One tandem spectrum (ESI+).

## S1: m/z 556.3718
{"peakList": [[81.070, 1705, "C6H9+"], [87.045, 10000, "C4H7O2+"], [95.087, 3022], [97.102, 2029, "C7H13+"], [101.060, 3513, "C5H9O2+"], [107.086, 2026, "C8H11+"], [109.101, 2883, "C8H13+"], [125.096, 3884], [189.112, 2260, "C9H17O4+"], [227.127, 3359, "C12H19O4+"]]}
Annotation: Tentative composition C27H50N5O7+. This spectrum alone may not be enough to confirm it. Estimated probability 0.61. Observed at 309 s.

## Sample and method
Listed for the study as a whole: Homo sapiens, environmental samples
Mass spectrometer: Orbitrap (Q-Exactive)
Study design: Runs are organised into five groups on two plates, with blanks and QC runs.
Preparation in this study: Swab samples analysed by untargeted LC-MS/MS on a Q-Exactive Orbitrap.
Run details: material: swab
